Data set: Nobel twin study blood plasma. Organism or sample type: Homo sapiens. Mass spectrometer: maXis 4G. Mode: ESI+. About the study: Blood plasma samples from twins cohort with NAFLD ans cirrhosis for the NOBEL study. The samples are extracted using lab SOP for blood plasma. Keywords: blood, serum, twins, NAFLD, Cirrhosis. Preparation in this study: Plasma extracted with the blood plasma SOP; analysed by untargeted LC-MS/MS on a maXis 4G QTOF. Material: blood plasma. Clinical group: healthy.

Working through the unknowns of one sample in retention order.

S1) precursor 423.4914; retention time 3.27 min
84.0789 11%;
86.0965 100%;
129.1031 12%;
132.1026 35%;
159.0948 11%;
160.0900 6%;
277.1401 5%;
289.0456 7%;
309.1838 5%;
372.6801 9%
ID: By mass alone: 132.1026 C6H14NO2+, 86.0965 C5H12N+. Often a marker: 86.0965 (leucine or isoleucine immonium); isomers are possible. No confident formula. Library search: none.

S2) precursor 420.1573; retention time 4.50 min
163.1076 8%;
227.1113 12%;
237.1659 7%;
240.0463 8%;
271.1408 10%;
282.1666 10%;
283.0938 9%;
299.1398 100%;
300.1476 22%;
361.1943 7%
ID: By mass alone: 163.1076 C6H15N2O3+. No confident formula. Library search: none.

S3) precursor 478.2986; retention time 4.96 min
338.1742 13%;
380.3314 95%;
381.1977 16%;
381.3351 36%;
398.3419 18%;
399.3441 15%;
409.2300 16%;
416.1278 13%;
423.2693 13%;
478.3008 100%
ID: Tentative composition C27H44NO4S+.

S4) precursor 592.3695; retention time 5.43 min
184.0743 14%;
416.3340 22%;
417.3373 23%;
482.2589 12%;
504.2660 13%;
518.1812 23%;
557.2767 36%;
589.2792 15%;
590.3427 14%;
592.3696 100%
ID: No confident formula. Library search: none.

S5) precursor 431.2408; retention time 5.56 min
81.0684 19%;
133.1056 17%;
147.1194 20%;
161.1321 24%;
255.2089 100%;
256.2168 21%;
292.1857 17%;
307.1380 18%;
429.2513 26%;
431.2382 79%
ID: Tentative composition C23H36NaO6+. Some main peaks are unassigned, so the spectrum may be mixed.

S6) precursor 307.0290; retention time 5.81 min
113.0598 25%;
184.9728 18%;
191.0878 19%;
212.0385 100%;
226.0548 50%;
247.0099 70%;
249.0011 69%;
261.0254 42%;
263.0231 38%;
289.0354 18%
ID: Candidate ion formulas, none certain: C14H12ClN2O2S+, score 0.16. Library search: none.

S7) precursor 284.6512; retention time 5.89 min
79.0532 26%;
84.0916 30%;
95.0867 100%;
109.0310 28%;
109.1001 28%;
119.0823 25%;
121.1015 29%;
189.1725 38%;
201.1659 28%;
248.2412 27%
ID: No confident formula. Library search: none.

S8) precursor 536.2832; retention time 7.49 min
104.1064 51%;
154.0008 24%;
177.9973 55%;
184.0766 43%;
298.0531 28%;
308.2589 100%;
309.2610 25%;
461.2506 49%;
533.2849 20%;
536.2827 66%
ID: Precursor loses C2H5NO2 to 461.2506. By mass alone: 104.1064 C5H14NO+. Often a marker: 104.1064 (choline); isomers are possible. No confident formula. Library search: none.

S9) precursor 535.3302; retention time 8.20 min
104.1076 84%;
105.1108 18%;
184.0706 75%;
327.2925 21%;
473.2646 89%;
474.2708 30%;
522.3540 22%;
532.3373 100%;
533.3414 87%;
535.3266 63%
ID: By mass alone: 104.1076 C5H14NO+. Often a marker: 104.1076 (choline); isomers are possible. No confident formula. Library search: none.

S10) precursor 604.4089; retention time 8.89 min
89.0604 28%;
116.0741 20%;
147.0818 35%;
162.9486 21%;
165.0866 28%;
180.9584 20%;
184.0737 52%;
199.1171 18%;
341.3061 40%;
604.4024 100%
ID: By mass alone: 89.0604 C4H9O2+. Often a marker: 89.0604 (polyethylene glycol unit); isomers are possible. No confident formula. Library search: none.
